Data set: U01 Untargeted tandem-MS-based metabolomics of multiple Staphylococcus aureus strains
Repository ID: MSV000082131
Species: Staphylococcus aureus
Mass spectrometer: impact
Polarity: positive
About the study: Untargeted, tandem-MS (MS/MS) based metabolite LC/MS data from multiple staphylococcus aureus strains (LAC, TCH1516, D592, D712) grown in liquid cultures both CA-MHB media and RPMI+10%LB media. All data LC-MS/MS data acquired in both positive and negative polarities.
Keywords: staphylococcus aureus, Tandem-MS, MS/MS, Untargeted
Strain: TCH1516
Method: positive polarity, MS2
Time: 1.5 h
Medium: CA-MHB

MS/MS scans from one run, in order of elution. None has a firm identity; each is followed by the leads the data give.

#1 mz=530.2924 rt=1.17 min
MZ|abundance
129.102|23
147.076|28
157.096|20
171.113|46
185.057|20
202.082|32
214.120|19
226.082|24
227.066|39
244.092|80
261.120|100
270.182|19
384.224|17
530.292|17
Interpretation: Tentatively CCC(C)C(N)C(=O)NCC(=O)NC(C(=O)NC(CC(N)=O)C(=O)NC(CCC(N)=O)C(=O)O)C(C)C or a related isomer (C22H39N7O8, [M+H]+). Likely class: Polypeptides.
Structure candidates for C22H39N7O8 [M+H]+, most likely first: CCC(C)C(N)C(=O)NCC(=O)NC(C(=O)NC(CC(N)=O)C(=O)NC(CCC(N)=O)C(=O)O)C(C)C (0.14); CC(C)CC(N)C(=O)NCC(=O)NC(C(=O)NC(CC(N)=O)C(=O)NC(CCC(N)=O)C(=O)O)C(C)C (in silico) (0.03); not listed (0.83)
Peak assignments: 129.102 = C6H13N2O+; 147.076 = C5H11N2O3+; 157.096 = C7H13N2O2+; 171.113 = C8H15N2O2+; 244.092 = C9H14N3O5+; 261.120 = C9H17N4O5+; 384.224 = C17H30N5O5+ loss of C5H10N2O3; 530.292 = C22H40N7O8+ precursor

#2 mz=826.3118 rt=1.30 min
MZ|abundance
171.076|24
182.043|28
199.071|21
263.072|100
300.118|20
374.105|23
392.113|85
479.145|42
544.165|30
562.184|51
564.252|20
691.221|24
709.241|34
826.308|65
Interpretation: C31H52N7O17S+; most likely C31H51N7O17S as [M+H]+. No structure assigned.
Structure candidates for C31H51N7O17S [M+H]+, most likely first: CC(C)C(NC(=O)C(CCC(=O)O)NC(=O)C(NC(=O)C(CO)NC(=O)C(CCC(=O)O)NC(=O)C(CCS(C)=O)NC(=O)C(N)CC(=O)O)C(C)O)C(=O)O (in silico) (0.10); not listed (0.90)
Peak assignments: 171.076 = C7H11N2O3+; 826.308 = C31H52N7O17S+ precursor

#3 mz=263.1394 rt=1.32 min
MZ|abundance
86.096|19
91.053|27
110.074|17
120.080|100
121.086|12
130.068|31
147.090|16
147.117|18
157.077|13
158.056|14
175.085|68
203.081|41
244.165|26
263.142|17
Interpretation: C14H19N2O3+; most likely C14H18N2O3 as [M+H]+. No structure assigned. This scan alone may not settle the call.
Peak assignments: 86.096 = C5H12N+ loss of C9H7NO3; 91.053 = C7H7+ loss of C7H12N2O3; 120.080 = C8H10N+ loss of C6H9NO3; 147.117 = C11H15+ loss of C3H4N2O3; 157.077 = C10H9N2+ loss of C4H10O3; 175.085 = C10H11N2O+ loss of C4H8O2; 203.081 = C11H11N2O2+ loss of C3H8O

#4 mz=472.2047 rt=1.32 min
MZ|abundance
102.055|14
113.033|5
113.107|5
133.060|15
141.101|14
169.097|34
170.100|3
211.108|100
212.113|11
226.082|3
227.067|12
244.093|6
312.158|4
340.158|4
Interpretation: Ion formula probably C19H30N5O9+.
Peak assignments: 102.055 = C4H8NO2+; 113.107 = C6H13N2+; 133.060 = C4H9N2O3+; 141.101 = C7H13N2O+; 169.097 = C8H13N2O2+; 211.108 = C10H15N2O3+; 227.067 = C9H11N2O5+; 244.093 = C9H14N3O5+

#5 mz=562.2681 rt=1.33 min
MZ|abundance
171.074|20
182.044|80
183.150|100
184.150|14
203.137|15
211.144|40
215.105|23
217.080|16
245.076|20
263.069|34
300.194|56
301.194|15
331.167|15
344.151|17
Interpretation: C23H40N5O11+; most likely C23H39N5O11 as [M+H]+. No structure assigned. This scan alone may not settle the call.
Peak assignments: 183.150 = C10H19N2O+; 211.144 = C11H19N2O2+; 245.076 = C9H13N2O6+; 263.069 = C17H11O3+

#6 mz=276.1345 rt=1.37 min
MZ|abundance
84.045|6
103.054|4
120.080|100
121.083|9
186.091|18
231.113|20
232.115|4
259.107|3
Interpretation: Tentatively Cyclo(S-Phe-S-Gln), NC(=O)CCC1NC(=O)C(Cc2ccccc2)NC1=O or a related isomer (C14H17N3O3, [M+H]+). Likely class: Carboxylic acids and derivatives.
Structure candidates for C14H17N3O3 [M+H]+, most likely first: Cyclo(S-Phe-S-Gln), NC(=O)CCC1NC(=O)C(Cc2ccccc2)NC1=O (0.66); not listed (0.34)
Peak assignments: 84.045 = C4H6NO+ loss of C10H12N2O2; 103.054 = C8H7+ loss of C6H11N3O3; 120.080 = C8H10N+ loss of C6H8N2O3; 186.091 = C12H12NO+ loss of C2H6N2O2; 231.113 = C13H15N2O2+ loss of CH3NO

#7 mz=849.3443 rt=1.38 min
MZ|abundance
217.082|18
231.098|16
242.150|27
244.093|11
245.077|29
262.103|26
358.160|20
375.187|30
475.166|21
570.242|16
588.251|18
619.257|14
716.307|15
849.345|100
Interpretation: Ion formula probably C33H53N8O18+.
Peak assignments: 242.150 = C11H20N3O3+; 849.345 = C33H53N8O18+ precursor

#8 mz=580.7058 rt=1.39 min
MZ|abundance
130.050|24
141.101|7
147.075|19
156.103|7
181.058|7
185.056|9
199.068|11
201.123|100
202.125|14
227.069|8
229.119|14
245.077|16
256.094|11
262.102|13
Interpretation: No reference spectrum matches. No confident formula. By mass alone: 156.103 C8H14NO2+, 147.075 C5H11N2O3+, 130.050 C5H8NO3+.

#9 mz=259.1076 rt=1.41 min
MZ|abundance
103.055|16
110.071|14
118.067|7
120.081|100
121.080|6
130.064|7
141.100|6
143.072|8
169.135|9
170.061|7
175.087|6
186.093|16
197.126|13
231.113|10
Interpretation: Ion formula probably C14H15N2O3+.
Peak assignments: 103.055 = C8H7+ loss of C6H8N2O3; 120.081 = C8H10N+ loss of C6H5NO3; 130.064 = C9H8N+ loss of C5H7NO3; 170.061 = C11H8NO+ loss of C3H7NO2; 175.087 = C10H11N2O+ loss of C4H4O2; 231.113 = C13H15N2O2+ loss of CO

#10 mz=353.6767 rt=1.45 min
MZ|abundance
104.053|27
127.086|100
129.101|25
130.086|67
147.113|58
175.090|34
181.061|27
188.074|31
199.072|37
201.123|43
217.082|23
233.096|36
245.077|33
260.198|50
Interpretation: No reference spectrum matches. No confident formula.

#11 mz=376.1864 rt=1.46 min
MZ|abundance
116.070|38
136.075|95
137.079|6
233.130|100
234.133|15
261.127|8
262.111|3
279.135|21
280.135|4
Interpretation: Tentatively Pro-Tyr-Pro, O=C(NC(Cc1ccc(O)cc1)C(=O)N1CCCC1C(=O)O)C1CCCN1 or a related isomer (C19H25N3O5, [M+H]+).
Structure candidates for C19H25N3O5 [M+H]+, most likely first: Pro-Tyr-Pro, O=C(NC(Cc1ccc(O)cc1)C(=O)N1CCCC1C(=O)O)C1CCCN1 (0.64); Tyr-Pro-Pro, NC(Cc1ccc(O)cc1)C(=O)N1CCCC1C(=O)N1CCCC1C(=O)O (0.08); not listed (0.28)
Peak assignments: 116.070 = C5H10NO2+; 136.075 = C8H10NO+; 233.130 = C13H17N2O2+ loss of C6H9NO3; 279.135 = C14H19N2O4+ loss of C5H7NO; 280.135 = C18H18NO2+ loss of CH8N2O3

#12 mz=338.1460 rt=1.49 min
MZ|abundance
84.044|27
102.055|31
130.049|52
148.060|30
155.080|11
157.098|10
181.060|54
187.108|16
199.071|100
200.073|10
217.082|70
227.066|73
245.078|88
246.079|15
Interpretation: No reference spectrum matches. No confident formula. By mass alone: 102.055 C4H8NO2+, 84.044 C4H6NO+. Often a marker: 84.044 (glutamate or glutamine fragment); isomers are possible.

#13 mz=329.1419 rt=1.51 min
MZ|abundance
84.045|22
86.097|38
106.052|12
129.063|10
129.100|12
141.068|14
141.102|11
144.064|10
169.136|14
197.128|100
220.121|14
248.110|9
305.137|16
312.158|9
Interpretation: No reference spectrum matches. No confident formula. By mass alone: 86.097 C5H12N+, 84.045 C4H6NO+. Often a marker: 86.097 (leucine or isoleucine immonium), 84.045 (glutamate or glutamine fragment); isomers are possible.

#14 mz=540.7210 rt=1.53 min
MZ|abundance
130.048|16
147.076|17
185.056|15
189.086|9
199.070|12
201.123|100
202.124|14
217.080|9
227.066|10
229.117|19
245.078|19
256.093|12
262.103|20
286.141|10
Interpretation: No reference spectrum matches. No confident formula. By mass alone: 147.076 C5H11N2O3+.

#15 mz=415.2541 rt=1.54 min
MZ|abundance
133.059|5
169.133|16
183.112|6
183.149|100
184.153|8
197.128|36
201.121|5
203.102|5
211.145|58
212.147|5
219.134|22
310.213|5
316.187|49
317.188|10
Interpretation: C19H35N4O6+; most likely C19H34N4O6 as [M+H]+. No structure assigned. Likely class: Polypeptides.
Peak assignments: 169.133 = C9H17N2O+; 183.112 = C9H15N2O2+; 183.149 = C10H19N2O+; 197.128 = C10H17N2O2+; 203.102 = C8H15N2O4+; 211.145 = C11H19N2O2+; 219.134 = C9H19N2O4+ loss of C10H16N2O2; 310.213 = C16H28N3O3+ loss of C3H7NO3; 316.187 = C14H26N3O5+ loss of C5H9NO

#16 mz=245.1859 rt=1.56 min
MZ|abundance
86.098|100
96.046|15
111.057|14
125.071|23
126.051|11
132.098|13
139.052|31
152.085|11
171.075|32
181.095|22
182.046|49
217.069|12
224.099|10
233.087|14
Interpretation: Ion formula probably C12H25N2O3+. Some main peaks are unassigned, so the spectrum may be mixed.

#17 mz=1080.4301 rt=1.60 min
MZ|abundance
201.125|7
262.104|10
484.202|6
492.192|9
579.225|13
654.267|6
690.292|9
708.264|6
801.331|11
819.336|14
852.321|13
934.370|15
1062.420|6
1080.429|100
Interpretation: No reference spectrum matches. No confident formula. Neutral losses: H2O to 1062.420, C6H10O4 to 934.370.

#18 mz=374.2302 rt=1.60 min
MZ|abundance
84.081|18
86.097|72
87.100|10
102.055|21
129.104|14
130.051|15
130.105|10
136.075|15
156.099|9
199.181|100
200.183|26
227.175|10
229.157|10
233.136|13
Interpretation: C17H32N3O6+; most likely C17H31N3O6 as [M+H]+. No structure assigned. This scan alone may not settle the call.
Structure candidates for C17H31N3O6 [M+H]+, most likely first: Leu-Leu-Glu, CC(C)CC(N)C(=O)NC(CC(C)C)C(=O)NC(CCC(=O)O)C(=O)O (0.15); Ile-Ile-Glu, CCC(C)C(N)C(=O)NC(C(=O)NC(CCC(=O)O)C(=O)O)C(C)CC (0.06); Ile-Leu-Glu, CCC(C)C(N)C(=O)NC(CC(C)C)C(=O)NC(CCC(=O)O)C(=O)O (0.06); Leu-Ile-Glu, CCC(C)C(NC(=O)C(N)CC(C)C)C(=O)NC(CCC(=O)O)C(=O)O (0.03); Leu-Glu-Leu, CC(C)CC(N)C(=O)NC(CCC(=O)O)C(=O)NC(CC(C)C)C(=O)O (0.03); not listed (0.67)
Peak assignments: 84.081 = C5H10N+; 86.097 = C5H12N+; 102.055 = C4H8NO2+; 129.104 = C6H13N2O+; 130.051 = C5H8NO3+; 136.075 = C8H10NO+; 199.181 = C11H23N2O+ loss of C6H9NO5; 227.175 = C12H23N2O2+ loss of C5H9NO4

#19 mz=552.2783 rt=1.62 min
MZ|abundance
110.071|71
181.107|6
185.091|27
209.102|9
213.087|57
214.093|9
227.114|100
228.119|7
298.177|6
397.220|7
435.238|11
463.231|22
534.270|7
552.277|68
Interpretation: C24H38N7O8+; most likely C24H37N7O8 as [M+H]+. No structure assigned.
Peak assignments: 110.071 = C5H8N3+; 185.091 = C8H13N2O3+; 463.231 = C21H31N6O6+ loss of C3H7NO2; 534.270 = C24H36N7O7+ loss of H2O; 552.277 = C24H38N7O8+ precursor

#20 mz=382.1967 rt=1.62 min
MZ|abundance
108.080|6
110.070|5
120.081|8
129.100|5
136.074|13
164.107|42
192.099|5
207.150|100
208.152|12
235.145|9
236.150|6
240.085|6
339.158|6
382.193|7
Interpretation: Ion formula probably C18H28N3O6+.
Peak assignments: 108.080 = C7H10N+; 110.070 = C5H8N3+; 120.081 = C8H10N+; 164.107 = C10H14NO+; 207.150 = C12H19N2O+ loss of C6H9NO5; 235.145 = C13H19N2O2+ loss of C5H9NO4; 236.150 = C10H22NO5+ loss of C8H6N2O; 240.085 = C11H14NO5+ loss of C7H14N2O; 382.193 = C18H28N3O6+ precursor

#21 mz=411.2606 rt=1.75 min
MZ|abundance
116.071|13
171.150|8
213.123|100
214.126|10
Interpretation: Likely CC(C)C(N)C(=O)NC(C(=O)N1CCCC1C(=O)N1CCCC1C(=O)O)C(C)C or a close isomer (C20H34N4O5, [M+H]+). Likely class: Polypeptides.
Structure candidates for C20H34N4O5 [M+H]+, most likely first: CC(C)C(N)C(=O)NC(C(=O)N1CCCC1C(=O)N1CCCC1C(=O)O)C(C)C (0.78); not listed (0.22)
Peak assignments: 116.071 = C5H10NO2+; 171.150 = C9H19N2O+; 213.123 = C10H17N2O3+ loss of C10H18N2O2

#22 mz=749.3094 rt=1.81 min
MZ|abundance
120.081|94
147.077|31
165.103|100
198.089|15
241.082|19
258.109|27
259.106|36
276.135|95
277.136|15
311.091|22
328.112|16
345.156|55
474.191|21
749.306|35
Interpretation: Ion formula probably C32H45N8O13+.
Structure candidates for C32H44N8O13 [M+H]+, most likely first: C=C(NC(=O)C(CCC(N)=O)NC(=O)C(N)Cc1ccccc1)C(=O)NC(CCC(=O)O)C(=O)NC(CCC(=O)O)C(=O)NC(CCC(N)=O)C(=O)O (in silico) (0.12); not listed (0.88)
Peak assignments: 120.081 = C8H10N+; 147.077 = C5H11N2O3+; 165.103 = C9H13N2O+; 276.135 = C14H18N3O3+; 749.306 = C32H45N8O13+ precursor

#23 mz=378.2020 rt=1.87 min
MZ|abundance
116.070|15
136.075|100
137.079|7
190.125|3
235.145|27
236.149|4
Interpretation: Likely Tyr-Val-Pro, CC(C)C(NC(=O)C(N)Cc1ccc(O)cc1)C(=O)N1CCCC1C(=O)O or a close isomer (C19H27N3O5, [M+H]+). Likely class: Carboxylic acids and derivatives.
Structure candidates for C19H27N3O5 [M+H]+, most likely first: Tyr-Val-Pro, CC(C)C(NC(=O)C(N)Cc1ccc(O)cc1)C(=O)N1CCCC1C(=O)O (0.79); not listed (0.21)
Peak assignments: 116.070 = C5H10NO2+; 136.075 = C8H10NO+; 235.145 = C13H19N2O2+ loss of C6H9NO3

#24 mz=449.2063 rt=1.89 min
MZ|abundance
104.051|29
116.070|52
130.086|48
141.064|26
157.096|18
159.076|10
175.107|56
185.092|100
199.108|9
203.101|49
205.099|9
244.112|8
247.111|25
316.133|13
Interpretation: Tentatively CSCCC(NC(=O)C(NC(=O)C(N)C(C)O)C(C)O)C(=O)N1CCCC1C(=O)O or a related isomer (C18H32N4O7S, [M+H]+). Likely class: Carboxylic acids and derivatives.
Structure candidates for C18H32N4O7S [M+H]+, most likely first: CSCCC(NC(=O)C(NC(=O)C(N)C(C)O)C(C)O)C(=O)N1CCCC1C(=O)O (0.59); not listed (0.41)
Peak assignments: 116.070 = C5H10NO2+; 130.086 = C6H12NO2+; 141.064 = C6H9N2O2+; 157.096 = C7H13N2O2+; 159.076 = C6H11N2O3+; 175.107 = C7H15N2O3+; 185.092 = C8H13N2O3+; 199.108 = C9H15N2O3+; 203.101 = C8H15N2O4+; 247.111 = C10H19N2O3S+; 316.133 = C13H22N3O4S+ loss of C5H11NO3

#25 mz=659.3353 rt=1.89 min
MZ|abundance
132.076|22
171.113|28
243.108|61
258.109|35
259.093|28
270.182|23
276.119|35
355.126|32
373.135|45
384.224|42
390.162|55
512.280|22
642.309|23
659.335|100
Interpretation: C27H47N8O11+; most likely C27H46N8O11 as [M+H]+. No structure assigned.
Structure candidates for C27H46N8O11 [M+H]+, most likely first: CCC(C)C(N)C(=O)NCC(=O)NC(C(=O)NC(CC(N)=O)C(=O)NC(CCC(N)=O)C(=O)NC(CCC(=O)O)C(=O)O)C(C)C (in silico) (0.16); not listed (0.84)
Peak assignments: 132.076 = C4H10N3O2+; 171.113 = C8H15N2O2+; 270.182 = C13H24N3O3+; 373.135 = C14H21N4O8+; 642.309 = C27H44N7O11+ loss of NH3; 659.335 = C27H47N8O11+ precursor

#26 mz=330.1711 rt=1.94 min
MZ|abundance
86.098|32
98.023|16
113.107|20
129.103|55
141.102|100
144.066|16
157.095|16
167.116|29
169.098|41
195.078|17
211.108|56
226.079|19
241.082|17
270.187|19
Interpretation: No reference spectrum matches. No confident formula. By mass alone: 144.066 C6H10NO3+, 129.103 C6H13N2O+, 113.107 C6H13N2+, 86.098 C5H12N+. Often a marker: 86.098 (leucine or isoleucine immonium); isomers are possible.

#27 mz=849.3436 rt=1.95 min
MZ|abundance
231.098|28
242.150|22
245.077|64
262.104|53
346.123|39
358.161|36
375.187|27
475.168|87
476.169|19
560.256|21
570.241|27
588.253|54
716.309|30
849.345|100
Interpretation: Ion formula probably C33H53N8O18+.
Peak assignments: 242.150 = C11H20N3O3+; 849.345 = C33H53N8O18+ precursor

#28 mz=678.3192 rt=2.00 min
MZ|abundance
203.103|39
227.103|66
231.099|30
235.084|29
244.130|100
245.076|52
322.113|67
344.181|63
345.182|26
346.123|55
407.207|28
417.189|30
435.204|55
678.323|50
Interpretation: Ion formula probably C29H44N9O10+. This scan alone may not settle the call.

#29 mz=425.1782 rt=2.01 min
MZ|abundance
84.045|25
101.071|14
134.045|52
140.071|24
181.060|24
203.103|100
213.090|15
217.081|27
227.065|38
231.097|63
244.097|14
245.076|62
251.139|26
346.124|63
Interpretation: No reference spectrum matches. No confident formula. Neutral losses: C12H20O10 to 101.071. By mass alone: 101.071 C4H9N2O+, 84.045 C4H6NO+. Often a marker: 84.045 (glutamate or glutamine fragment); isomers are possible.
